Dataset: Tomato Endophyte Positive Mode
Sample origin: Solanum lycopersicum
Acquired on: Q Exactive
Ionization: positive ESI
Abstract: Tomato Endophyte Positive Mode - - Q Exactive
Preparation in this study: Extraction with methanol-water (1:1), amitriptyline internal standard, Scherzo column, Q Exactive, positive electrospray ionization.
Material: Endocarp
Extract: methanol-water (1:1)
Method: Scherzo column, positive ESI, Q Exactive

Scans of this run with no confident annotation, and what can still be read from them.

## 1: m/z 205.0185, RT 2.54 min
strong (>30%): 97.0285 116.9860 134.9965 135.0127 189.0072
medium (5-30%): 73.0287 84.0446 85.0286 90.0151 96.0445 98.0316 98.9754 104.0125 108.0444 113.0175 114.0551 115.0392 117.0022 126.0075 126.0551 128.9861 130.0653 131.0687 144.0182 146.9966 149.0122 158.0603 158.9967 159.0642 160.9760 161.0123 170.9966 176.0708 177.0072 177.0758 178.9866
Small ions: 115.0392 C5H7O3+, 97.0285 C5H5O2+, 85.0286 C4H5O2+, 73.0287 C3H5O2+.

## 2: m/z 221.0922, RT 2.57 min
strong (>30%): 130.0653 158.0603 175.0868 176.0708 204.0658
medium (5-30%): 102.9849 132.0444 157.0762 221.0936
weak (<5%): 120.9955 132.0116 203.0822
Tentatively Oxindolylalanine, NC(CC1C(=O)Nc2ccccc21)C(=O)O (C11H12N2O3, [M+H]+). (p = 0.60).
Structure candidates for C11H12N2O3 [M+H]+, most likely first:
Oxindolylalanine, NC(CC1C(=O)Nc2ccccc21)C(=O)O: 60%
2-amino-3-(5-hydroxy-1H-indol-4-yl)propanoic acid, NC(Cc1c(O)ccc2[nH]ccc12)C(=O)O: 4%
3-(4-oxo-2,3-dihydro-1H-quinazolin-2-yl)propanoic acid, O=C(O)CCC1NC(=O)c2ccccc2N1: 3%
none of these: 33%
Annotated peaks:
221.0936: C11H13N2O3+ (precursor)
204.0658: C11H10NO3+ loss of NH3
203.0822: C11H11N2O2+ loss of H2O
176.0708: C10H10NO2+ loss of CH3NO
175.0868: C10H11N2O+ loss of CH2O2
158.0603: C10H8NO+ loss of CH5NO2
157.0762: C10H9N2+ loss of CH2O2 + H2O
132.0444: C8H6NO+ loss of C3H7NO2
130.0653: C9H8N+ loss of C2H5NO3

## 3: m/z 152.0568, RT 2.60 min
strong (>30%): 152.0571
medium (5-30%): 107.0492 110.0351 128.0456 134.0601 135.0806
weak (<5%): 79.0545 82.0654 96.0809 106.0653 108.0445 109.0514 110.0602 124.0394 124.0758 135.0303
Composition C5H6N5O+; not identified further.

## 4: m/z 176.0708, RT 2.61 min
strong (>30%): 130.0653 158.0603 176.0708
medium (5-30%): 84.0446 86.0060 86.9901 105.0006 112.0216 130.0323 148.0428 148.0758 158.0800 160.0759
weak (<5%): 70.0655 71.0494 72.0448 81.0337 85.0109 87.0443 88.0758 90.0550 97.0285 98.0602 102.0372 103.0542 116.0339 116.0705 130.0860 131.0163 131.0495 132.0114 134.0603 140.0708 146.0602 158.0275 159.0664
Ion C10H10NO2+, likely [M+H]+ of C10H9NO2; structure open.

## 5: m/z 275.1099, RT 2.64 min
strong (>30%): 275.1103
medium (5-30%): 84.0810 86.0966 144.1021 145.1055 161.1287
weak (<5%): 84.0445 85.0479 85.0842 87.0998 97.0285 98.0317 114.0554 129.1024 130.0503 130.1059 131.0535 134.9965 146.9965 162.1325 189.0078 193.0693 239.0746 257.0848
Small ions: 144.1021 C7H14NO2+, 130.0503 C5H8NO3+, 129.1024 C6H13N2O+, 97.0285 C5H5O2+, 86.0966 C5H12N+, 84.0810 C5H10N+, 84.0445 C4H6NO+. Commonly read as 86.0966 (leucine or isoleucine immonium), 84.0810 (lysine or pipecolate immonium), though other structures fit.

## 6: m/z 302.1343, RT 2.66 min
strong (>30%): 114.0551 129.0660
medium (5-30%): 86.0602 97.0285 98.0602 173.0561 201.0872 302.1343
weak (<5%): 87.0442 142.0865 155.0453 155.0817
Candidate ion formulas, none certain: C12H20N3O6+ 0.62. Top candidate: [M+H]+ of C12H19N3O6. If C12H20N3O6+: main product ions: 201.0872 C8H13N2O4+, 173.0561 C6H9N2O4+, 155.0817 C7H11N2O2+, 155.0453 C6H7N2O3+, 142.0865 C7H12NO2+, 129.0660 C5H9N2O2+, 114.0551 C5H8NO2+, 98.0602 C5H8NO+, 97.0285 C5H5O2+, 87.0442 C4H7O2+, 86.0602 C4H8NO+.

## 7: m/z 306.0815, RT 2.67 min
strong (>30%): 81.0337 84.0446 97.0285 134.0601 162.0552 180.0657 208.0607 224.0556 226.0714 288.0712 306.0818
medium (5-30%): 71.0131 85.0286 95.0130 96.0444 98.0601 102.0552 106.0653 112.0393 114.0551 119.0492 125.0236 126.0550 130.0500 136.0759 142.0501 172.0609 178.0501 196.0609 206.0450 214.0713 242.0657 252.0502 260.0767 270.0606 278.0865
Probably not a sample metabolite as such: calcium adduct ion, CaC5H20N3O9+. (p = 0.52)

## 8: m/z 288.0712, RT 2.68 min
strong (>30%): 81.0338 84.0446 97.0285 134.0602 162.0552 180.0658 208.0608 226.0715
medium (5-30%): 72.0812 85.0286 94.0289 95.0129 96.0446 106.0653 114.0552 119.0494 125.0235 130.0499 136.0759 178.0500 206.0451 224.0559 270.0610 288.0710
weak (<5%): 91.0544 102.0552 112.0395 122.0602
Ion formula probably C11H14NO8+. A better scan would help confirm this. (p = 0.85).
Annotated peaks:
288.0710: C11H14NO8+ (precursor)
270.0610: C11H12NO7+ loss of H2O
226.0715: C10H12NO5+ loss of CH2O3
224.0559: C10H10NO5+ loss of CH2O2 + H2O
208.0608: C10H10NO4+ loss of CH4O4
206.0451: C10H8NO4+ loss of CH6O4
180.0658: C9H10NO3+
178.0500: C9H8NO3+
162.0552: C9H8NO2+
136.0759: C8H10NO+
134.0602: C8H8NO+
130.0499: C5H8NO3+
125.0235: C6H5O3+
122.0602: C7H8NO+
119.0494: C8H7O+
114.0552: C5H8NO2+
112.0395: C5H6NO2+
106.0653: C7H8N+
102.0552: C4H8NO2+
97.0285: C5H5O2+
96.0446: C5H6NO+
95.0129: C5H3O2+
94.0289: C5H4NO+
91.0544: C7H7+
85.0286: C4H5O2+
84.0446: C4H6NO+
81.0338: C5H5O+
72.0812: C4H10N+

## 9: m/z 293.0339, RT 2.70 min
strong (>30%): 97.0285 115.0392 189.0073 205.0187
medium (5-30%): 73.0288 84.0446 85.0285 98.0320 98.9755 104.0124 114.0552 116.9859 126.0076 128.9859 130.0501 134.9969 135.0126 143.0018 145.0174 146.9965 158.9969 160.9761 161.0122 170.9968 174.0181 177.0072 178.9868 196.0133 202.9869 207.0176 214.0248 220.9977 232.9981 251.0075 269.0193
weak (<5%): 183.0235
Probably not a sample metabolite as such: calcium adduct ion, CaC9H16NO5Cl+. (p = 0.62)

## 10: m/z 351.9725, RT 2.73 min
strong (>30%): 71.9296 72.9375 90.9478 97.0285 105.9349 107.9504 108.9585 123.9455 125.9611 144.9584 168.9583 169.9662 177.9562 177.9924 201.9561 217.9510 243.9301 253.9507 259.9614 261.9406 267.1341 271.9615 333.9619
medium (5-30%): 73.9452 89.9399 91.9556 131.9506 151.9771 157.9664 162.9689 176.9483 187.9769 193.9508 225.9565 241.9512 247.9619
Likely inorganic or metal-containing ion. (p = 0.80)

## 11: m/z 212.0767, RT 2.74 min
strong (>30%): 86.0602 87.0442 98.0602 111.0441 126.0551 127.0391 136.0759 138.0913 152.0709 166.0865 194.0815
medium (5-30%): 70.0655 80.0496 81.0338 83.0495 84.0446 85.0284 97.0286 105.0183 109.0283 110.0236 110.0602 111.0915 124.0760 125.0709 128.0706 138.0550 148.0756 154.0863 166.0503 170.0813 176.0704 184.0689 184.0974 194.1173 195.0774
Composition C6H14NO7+; not identified further. This ion alone may not settle the call.

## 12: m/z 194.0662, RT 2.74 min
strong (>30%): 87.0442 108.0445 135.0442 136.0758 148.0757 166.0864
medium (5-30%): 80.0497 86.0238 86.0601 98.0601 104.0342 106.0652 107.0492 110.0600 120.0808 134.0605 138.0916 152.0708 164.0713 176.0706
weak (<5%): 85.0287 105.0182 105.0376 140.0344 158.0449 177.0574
Composition C6H12NO6+; not identified further. This ion alone may not settle the call.

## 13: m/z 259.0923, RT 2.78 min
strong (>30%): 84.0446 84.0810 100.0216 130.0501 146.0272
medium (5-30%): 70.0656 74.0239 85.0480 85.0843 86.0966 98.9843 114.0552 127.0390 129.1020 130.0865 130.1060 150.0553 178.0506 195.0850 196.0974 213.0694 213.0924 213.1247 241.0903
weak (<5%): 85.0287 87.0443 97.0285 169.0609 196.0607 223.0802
Composition C10H15N2O6+; not identified further. A better scan would help confirm this. (p = 0.93).
Annotated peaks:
196.0607: C9H10NO4+ loss of CH5NO2
178.0506: C9H8NO3+ loss of CH7NO3
169.0609: C7H9N2O3+ loss of C3H6O3
150.0553: C8H8NO2+
130.0865: C6H12NO2+
130.0501: C5H8NO3+
129.1020: C6H13N2O+
127.0390: C6H7O3+
114.0552: C5H8NO2+
97.0285: C5H5O2+
87.0443: C4H7O2+
86.0966: C5H12N+
85.0287: C4H5O2+
84.0810: C5H10N+
84.0446: C4H6NO+
74.0239: C2H4NO2+
70.0656: C4H8N+

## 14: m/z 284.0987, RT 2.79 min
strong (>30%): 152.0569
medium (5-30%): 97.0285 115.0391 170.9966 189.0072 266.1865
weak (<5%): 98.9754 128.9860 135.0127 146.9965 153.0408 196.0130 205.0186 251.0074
Ion C10H14N5O5+, likely [M+H]+ of C10H13N5O5; structure open. (p = 0.72).
Annotated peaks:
153.0408: C5H5N4O2+
152.0569: C5H6N5O+
115.0391: C5H7O3+
97.0285: C5H5O2+

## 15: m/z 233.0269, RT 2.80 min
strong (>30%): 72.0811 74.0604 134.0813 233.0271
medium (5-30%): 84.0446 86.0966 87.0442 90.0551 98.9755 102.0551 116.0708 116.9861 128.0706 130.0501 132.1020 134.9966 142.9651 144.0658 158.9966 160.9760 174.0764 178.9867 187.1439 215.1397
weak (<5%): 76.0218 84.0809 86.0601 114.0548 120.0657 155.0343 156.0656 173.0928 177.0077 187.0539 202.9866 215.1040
Likely inorganic or metal-containing ion. A better scan would help confirm this. (p = 0.78)

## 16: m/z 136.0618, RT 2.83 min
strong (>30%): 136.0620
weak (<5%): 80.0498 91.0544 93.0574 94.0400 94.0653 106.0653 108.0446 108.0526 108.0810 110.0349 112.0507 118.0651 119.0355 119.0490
Composition C5H6N5+; not identified further.
